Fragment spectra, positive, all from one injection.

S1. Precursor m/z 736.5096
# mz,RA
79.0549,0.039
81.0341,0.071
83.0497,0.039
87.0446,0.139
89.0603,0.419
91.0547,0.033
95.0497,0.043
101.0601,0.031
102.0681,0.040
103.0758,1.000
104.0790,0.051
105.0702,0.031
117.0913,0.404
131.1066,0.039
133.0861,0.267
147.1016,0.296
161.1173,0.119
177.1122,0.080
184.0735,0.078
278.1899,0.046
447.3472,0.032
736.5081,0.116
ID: By mass alone: 161.1173 C8H17O3+, 147.1016 C7H15O3+, 133.0861 C6H13O3+, 117.0913 C6H13O2+, 103.0758 C5H11O2+, 89.0603 C4H9O2+, 87.0446 C4H7O2+, 81.0341 C5H5O+. Often a marker: 133.0861 (polyethylene glycol unit), 89.0603 (polyethylene glycol unit); isomers are possible. Candidate ion formulas, none certain: C38H75NO10P+, score 0.20; C40H70N3O9+, score 0.13. RT 3.8 min.

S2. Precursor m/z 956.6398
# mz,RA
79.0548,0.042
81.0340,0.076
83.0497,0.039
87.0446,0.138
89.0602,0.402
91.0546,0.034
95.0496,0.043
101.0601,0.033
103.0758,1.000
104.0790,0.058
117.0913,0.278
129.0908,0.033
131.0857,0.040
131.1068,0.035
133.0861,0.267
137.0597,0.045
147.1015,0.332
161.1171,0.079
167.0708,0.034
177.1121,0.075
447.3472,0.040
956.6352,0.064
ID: By mass alone: 161.1171 C8H17O3+, 147.1015 C7H15O3+, 133.0861 C6H13O3+, 117.0913 C6H13O2+, 103.0758 C5H11O2+, 89.0602 C4H9O2+, 87.0446 C4H7O2+, 81.0340 C5H5O+. Often a marker: 133.0861 (polyethylene glycol unit), 89.0602 (polyethylene glycol unit); isomers are possible. RT 3.9 min.

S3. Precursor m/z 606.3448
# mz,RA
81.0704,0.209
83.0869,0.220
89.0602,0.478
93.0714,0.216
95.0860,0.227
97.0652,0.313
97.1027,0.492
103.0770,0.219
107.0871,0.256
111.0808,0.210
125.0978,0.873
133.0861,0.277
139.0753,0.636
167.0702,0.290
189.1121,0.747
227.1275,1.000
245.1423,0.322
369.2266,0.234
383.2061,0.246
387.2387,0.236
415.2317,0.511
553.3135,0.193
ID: By mass alone: 133.0861 C6H13O3+, 111.0808 C7H11O+, 97.0652 C6H9O+, 95.0860 C7H11+, 89.0602 C4H9O2+, 81.0704 C6H9+. Often a marker: 133.0861 (polyethylene glycol unit), 89.0602 (polyethylene glycol unit); isomers are possible. RT 4.4 min.

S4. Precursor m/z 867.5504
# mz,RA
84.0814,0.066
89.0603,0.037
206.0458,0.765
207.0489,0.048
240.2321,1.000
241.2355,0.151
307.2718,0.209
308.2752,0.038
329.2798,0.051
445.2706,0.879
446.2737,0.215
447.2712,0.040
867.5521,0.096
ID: [2M+Na]+ of C20H42N2O5S; a weak lead is CCCCCCCCCCCC(=O)NCCC[N+](C)(C)CC(O)CS(=O)(=O)[O-] or something close to it. Another ion of the same compound would help confirm this. Confidence 0.63. RT 4.3 min.
Peak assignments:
  867.5521 = C40H84N4NaO10S2+ (precursor)
  329.2798 = C18H37N2O3+
  240.2321 = C15H30NO+
  84.0814 = C5H10N+

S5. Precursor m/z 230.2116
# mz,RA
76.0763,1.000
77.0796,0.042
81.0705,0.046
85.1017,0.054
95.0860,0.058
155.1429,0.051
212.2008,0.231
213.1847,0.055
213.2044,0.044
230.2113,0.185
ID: Tentatively N-(2-hydroxypropyl)decanamide, CCCCCCCCCC(=O)NCC(C)O (C13H27NO2, [M+H]+). Confidence 0.52. RT 4.4 min.
Peak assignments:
  230.2113 = C13H28NO2+ (precursor)
  213.1847 = C13H25O2+ (NH3 lost)
  212.2008 = C13H26NO+ (H2O lost)
  155.1429 = C10H19O+ (C3H9NO lost)
  95.0860 = C7H11+ (C6H17NO2 lost)
  85.1017 = C6H13+ (C7H15NO2 lost)
  81.0705 = C6H9+ (C7H19NO2 lost)
  76.0763 = C3H10NO+ (C10H18O lost)
Ranked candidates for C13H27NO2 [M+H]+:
  0.52 N-(2-hydroxypropyl)decanamide, CCCCCCCCCC(=O)NCC(C)O
  0.48 none of these

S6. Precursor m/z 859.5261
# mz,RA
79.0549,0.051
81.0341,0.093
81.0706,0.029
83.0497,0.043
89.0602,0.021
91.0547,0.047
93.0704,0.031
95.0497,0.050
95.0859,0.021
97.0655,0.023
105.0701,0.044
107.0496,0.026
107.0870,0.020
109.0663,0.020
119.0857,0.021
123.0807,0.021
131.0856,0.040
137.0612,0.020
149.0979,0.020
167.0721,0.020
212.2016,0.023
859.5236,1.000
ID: By mass alone: 131.0856 C10H11+, 123.0807 C8H11O+, 119.0857 C9H11+, 107.0496 C7H7O+, 105.0701 C8H9+, 97.0655 C6H9O+, 95.0859 C7H11+, 95.0497 C6H7O+, 93.0704 C7H9+, 91.0547 C7H7+, 89.0602 C4H9O2+, 83.0497 C5H7O+, 81.0706 C6H9+, 81.0341 C5H5O+, 79.0549 C6H7+. Often a marker: 91.0547 (benzyl or tropylium), 89.0602 (polyethylene glycol unit); isomers are possible. RT 3.7 min.

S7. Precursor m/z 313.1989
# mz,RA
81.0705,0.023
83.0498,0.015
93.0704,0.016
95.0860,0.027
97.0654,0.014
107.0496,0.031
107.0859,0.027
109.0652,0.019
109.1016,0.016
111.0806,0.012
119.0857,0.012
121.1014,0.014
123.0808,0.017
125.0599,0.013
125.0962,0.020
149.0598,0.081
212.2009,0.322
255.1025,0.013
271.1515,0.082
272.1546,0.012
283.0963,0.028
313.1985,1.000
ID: Losses from the precursor: C3H6 to 271.1515. By mass alone: 109.0652 C7H9O+, 107.0859 C8H11+, 107.0496 C7H7O+, 95.0860 C7H11+, 81.0705 C6H9+. RT 3.8 min.

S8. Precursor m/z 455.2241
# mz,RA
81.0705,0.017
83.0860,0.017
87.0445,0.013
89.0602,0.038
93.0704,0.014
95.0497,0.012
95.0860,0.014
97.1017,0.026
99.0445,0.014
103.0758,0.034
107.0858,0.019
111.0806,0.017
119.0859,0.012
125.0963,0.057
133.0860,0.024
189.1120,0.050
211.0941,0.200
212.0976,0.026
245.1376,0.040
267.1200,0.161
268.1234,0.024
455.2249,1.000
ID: Best ion formula, uncertain: C21H36NaO9+. RT 4.0 min.
Peak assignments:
  455.2249 = C21H36NaO9+ (precursor)
  267.1200 = C12H20NaO5+ (C9H16O4 lost)
  211.0941 = C9H16NaO4+
  189.1120 = C9H17O4+
  133.0860 = C6H13O3+
  125.0963 = C8H13O+
  119.0859 = C9H11+
  111.0806 = C7H11O+
  107.0858 = C8H11+
  103.0758 = C5H11O2+
  99.0445 = C5H7O2+
  97.1017 = C7H13+
  95.0860 = C7H11+
  95.0497 = C6H7O+
  93.0704 = C7H9+
  89.0602 = C4H9O2+
  87.0445 = C4H7O2+
  83.0860 = C6H11+
  81.0705 = C6H9+

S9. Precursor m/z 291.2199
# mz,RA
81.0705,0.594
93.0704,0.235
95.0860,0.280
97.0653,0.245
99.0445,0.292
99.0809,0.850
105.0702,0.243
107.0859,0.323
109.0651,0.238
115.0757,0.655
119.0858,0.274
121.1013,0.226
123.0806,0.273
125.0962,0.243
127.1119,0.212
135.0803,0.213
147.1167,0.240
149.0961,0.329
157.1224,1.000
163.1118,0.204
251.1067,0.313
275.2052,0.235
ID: By mass alone: 127.1119 C8H15O+, 99.0809 C6H11O+, 81.0705 C6H9+. RT 3.7 min.

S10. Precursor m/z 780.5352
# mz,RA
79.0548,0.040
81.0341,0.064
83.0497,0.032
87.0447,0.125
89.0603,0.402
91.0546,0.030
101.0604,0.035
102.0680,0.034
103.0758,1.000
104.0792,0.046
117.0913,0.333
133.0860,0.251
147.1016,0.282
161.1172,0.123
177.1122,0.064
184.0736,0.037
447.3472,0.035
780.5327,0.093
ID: By mass alone: 161.1172 C8H17O3+, 147.1016 C7H15O3+, 133.0860 C6H13O3+, 117.0913 C6H13O2+, 103.0758 C5H11O2+, 89.0603 C4H9O2+, 87.0447 C4H7O2+, 81.0341 C5H5O+. Often a marker: 133.0860 (polyethylene glycol unit), 89.0603 (polyethylene glycol unit); isomers are possible. RT 3.8 min.

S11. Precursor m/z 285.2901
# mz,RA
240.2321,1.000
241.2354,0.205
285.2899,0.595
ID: [M+H]+ of C17H36N2O; probably N-[3-(Dimethylamino)propyl]dodecanamide, CCCCCCCCCCCC(=O)NCCCN(C)C or a near isomer. Class: Fatty Acyls. Confidence 0.90. RT 4.5 min.
Peak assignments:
  285.2899 = C17H37N2O+ (precursor)
  240.2321 = C15H30NO+ (C2H7N lost)
Ranked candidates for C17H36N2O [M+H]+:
  0.90 N-[3-(Dimethylamino)propyl]dodecanamide, CCCCCCCCCCCC(=O)NCCCN(C)C
  0.10 none of these

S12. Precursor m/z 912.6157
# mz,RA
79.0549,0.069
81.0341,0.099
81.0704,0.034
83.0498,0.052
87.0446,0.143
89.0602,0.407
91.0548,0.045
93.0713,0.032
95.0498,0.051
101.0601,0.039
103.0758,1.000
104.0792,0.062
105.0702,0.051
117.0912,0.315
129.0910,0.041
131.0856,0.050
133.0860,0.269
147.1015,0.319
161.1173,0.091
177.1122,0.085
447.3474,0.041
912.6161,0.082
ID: By mass alone: 161.1173 C8H17O3+, 147.1015 C7H15O3+, 133.0860 C6H13O3+, 117.0912 C6H13O2+, 105.0702 C8H9+, 103.0758 C5H11O2+, 95.0498 C6H7O+, 89.0602 C4H9O2+, 87.0446 C4H7O2+, 83.0498 C5H7O+, 81.0341 C5H5O+, 79.0549 C6H7+. Often a marker: 133.0860 (polyethylene glycol unit), 89.0602 (polyethylene glycol unit); isomers are possible. RT 3.9 min.

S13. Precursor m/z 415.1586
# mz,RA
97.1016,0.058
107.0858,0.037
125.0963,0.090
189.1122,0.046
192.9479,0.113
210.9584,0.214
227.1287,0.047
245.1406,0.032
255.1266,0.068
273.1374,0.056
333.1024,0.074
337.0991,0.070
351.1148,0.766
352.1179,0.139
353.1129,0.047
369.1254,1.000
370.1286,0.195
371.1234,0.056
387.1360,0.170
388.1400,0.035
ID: By mass alone: 125.0963 C8H13O+, 97.1016 C7H13+. RT 4.5 min.

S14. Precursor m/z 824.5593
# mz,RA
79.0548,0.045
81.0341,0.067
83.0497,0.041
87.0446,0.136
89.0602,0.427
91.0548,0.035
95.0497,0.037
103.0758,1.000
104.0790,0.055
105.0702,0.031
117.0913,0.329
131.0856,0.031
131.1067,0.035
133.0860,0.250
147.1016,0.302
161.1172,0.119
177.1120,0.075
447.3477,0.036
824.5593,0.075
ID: By mass alone: 161.1172 C8H17O3+, 147.1016 C7H15O3+, 133.0860 C6H13O3+, 117.0913 C6H13O2+, 103.0758 C5H11O2+, 89.0602 C4H9O2+, 87.0446 C4H7O2+, 81.0341 C5H5O+. Often a marker: 133.0860 (polyethylene glycol unit), 89.0602 (polyethylene glycol unit); isomers are possible. RT 3.9 min.

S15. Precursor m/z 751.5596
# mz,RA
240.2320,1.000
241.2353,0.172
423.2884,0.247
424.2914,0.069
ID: Candidate ion formulas, none certain: C39H80N2O9P+, score 0.16. RT 4.3 min.

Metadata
Species: Homo sapiens
Mass spectrometer: Q Exactive
Preparation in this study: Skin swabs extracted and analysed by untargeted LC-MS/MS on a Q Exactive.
Sample: material: skin swab
Dataset: MS Person Group 2
